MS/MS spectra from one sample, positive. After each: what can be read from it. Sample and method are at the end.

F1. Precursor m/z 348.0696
major: m/z 172.0371 [C8H7NNaO2+]
moderate: m/z 147.0476, 185.1286, 348.0695 [C14H15NNaO8+ precursor]
minor: m/z 86.0966, 126.0914 [C7H12NO+], 164.0742, 173.0406, 199.0214 [C6H8NaO6+], 201.1234
Annotation?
C14H15NNaO8+; most likely C14H15NO8 as [M+Na]+. No structure assigned. Likely class: Organooxygen compounds. RT = 0.6 min

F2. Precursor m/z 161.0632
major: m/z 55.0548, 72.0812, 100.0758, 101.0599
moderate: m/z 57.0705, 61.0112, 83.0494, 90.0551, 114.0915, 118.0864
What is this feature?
Composition C7H13O2S+; not identified further. Another ion of the same compound would help confirm this. Much of the strong signal is not assigned to this ion. RT = 0.7 min

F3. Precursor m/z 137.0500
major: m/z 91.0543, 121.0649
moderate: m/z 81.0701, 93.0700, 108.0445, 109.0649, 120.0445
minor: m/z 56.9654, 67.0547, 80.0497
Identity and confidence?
Unknown. RT = 0.6 min

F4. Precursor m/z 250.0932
major: m/z 136.0620 [C5H6N5+]
moderate: m/z 137.0460 [C5H5N4O+], 250.0934 [C10H12N5O3+ precursor]
minor: m/z 57.0341
Best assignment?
C10H12N5O3+; most likely C10H11N5O3 as [M+H]+. No structure assigned. RT = 0.7 min.
Chance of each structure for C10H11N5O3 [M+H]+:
Nc1ncnc2c1ncn2C1OC(CO)C2OC21 (0.11)
Nc1ncnc2c1ncn2C1C=C(O)C(CO)O1 (in silico) (0.07)
Nc1ncnc2c1ncn2C1OC(CO)=CC1O (0.06)
2-(6-aminopurin-9-yl)-5-methylideneoxolane-3,4-diol, C=C1OC(n2cnc3c(N)ncnc32)C(O)C1O (0.03)
none of these (0.73)

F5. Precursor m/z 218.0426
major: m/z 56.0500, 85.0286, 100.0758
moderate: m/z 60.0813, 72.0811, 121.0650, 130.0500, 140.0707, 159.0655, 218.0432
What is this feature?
By mass alone: 130.0500 C5H8NO3+, 85.0286 C4H5O2+, 60.0813 C3H10N+, 56.0500 C3H6N+. RT = 0.7 min

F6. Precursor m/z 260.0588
major: m/z 121.0649 [C8H9O+]
moderate: m/z 138.0915 [C8H12NO+], 180.1021 [C10H14NO2+], 201.0218 [C8H9O4S+], 218.0486 [C8H12NO4S+], 260.0588 [C10H14NO5S+ precursor]
minor: m/z 86.0966, 98.0602, 122.0682, 132.1021
Annotation?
Likely [4-(2-acetamidoethyl)phenyl] hydrogen sulfate, CC(=O)NCCc1ccc(OS(=O)(=O)O)cc1 (C10H13NO5S, [M+H]+). Likely class: Organic sulfuric acids and derivatives. RT = 0.7 min.
Chance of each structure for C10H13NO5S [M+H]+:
[4-(2-acetamidoethyl)phenyl] hydrogen sulfate, CC(=O)NCCc1ccc(OS(=O)(=O)O)cc1 (0.74)
none of these (0.26)

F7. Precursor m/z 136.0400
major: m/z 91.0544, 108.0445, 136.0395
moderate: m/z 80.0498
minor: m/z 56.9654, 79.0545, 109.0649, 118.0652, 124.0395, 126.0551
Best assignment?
Composition C7H6NO2+; not identified further. RT = 0.7 min

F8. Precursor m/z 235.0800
major: m/z 71.0495 [C4H7O+], 113.0597 [C6H9O2+]
moderate: m/z 114.0631, 122.0271
minor: m/z 67.0546, 72.0528, 76.0219, 95.0492 [C6H7O+], 105.0006, 188.0740
What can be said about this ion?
Tentatively CN(C=O)c1c(N)n(C)c(=O)n(C)c1=O (C8H12N4O3, [M+Na]+). Another ion of the same compound would help confirm this. RT = 0.7 min

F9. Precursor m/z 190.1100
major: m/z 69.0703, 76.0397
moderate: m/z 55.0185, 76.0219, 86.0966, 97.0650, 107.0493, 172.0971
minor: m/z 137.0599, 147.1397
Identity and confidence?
By mass alone: 86.0966 C5H12N+, 69.0703 C5H9+, 55.0185 C3H3O+. RT = 0.7 min

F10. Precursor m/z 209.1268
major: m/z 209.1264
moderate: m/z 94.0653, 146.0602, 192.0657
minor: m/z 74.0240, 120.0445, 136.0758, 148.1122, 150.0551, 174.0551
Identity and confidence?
Composition C9H18N2NaO2+; not identified further. Another ion of the same compound would help confirm this. RT = 0.7 min

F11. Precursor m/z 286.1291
major: m/z 85.0286 [C4H5O2+], 125.0235 [C6H5O3+], 209.0447 [C10H9O5+], 286.1285 [C13H20NO6+ precursor]
moderate: m/z 100.0758 [C5H10NO+], 112.0507, 130.0501 [C5H8NO3+], 154.0613, 169.1338, 227.0554 [C10H11O6+]
Annotation?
C13H20NO6+; most likely C13H19NO6 as [M+H]+. No structure assigned. RT = 0.6 min.
Chance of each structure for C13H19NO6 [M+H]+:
5-hydroxymethyl-2-furoylcarnitine, C[N+](C)(C)CC(CC(=O)[O-])OC(=O)c1ccc(CO)o1 (0.51)
C=C(C(=C)C(=O)OC(CC(=O)[O-])C[N+](C)(C)C)C(=O)O (0.06)
none of these (0.43)

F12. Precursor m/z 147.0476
major: m/z 61.0112 [C2H5S+], 87.0442 [C4H7O2+], 119.0163 [C4H7O2S+]
moderate: m/z 73.0110 [C3H5S+], 84.0446, 101.0057 [C4H5OS+], 130.0500, 147.0471 [C6H11O2S+ precursor]
minor: m/z 69.0339 [C4H5O+], 86.0966
Which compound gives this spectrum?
Best ion formula, uncertain: C6H11O2S+. RT = 0.6 min

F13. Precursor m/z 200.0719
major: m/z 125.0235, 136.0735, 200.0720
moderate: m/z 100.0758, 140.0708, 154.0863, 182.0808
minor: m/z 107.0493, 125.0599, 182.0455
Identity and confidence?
Composition C7H15NNaO2S+; not identified further. Another ion of the same compound would help confirm this. RT = 0.6 min

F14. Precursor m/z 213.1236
major: m/z 135.0917 [C8H11N2+], 177.1025 [C10H13N2O+], 185.1035, 195.1130 [C10H15N2O2+], 213.1235 [C10H17N2O3+ precursor]
moderate: m/z 149.1075 [C9H13N2+], 170.0800
minor: m/z 123.0917 [C7H11N2+], 139.0027, 151.0868 [C8H11N2O+]
What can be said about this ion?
C10H17N2O3+; most likely C10H16N2O3 as [M+H]+. No structure assigned. Likely class: Diazines. RT = 0.7 min

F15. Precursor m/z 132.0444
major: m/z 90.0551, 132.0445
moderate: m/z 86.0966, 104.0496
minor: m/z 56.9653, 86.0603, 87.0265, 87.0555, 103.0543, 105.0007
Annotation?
Best ion formula, uncertain: C8H6NO+. Possibly formed in the source. RT = 0.6 min

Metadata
Organism: Homo sapiens
Acquired on: Q Exactive
Material: urine
Clinical group: healthy
Method: C18 positive ESI, Q Exactive
Extract: methanol
Dataset: Amerindians UrbanizationGradient
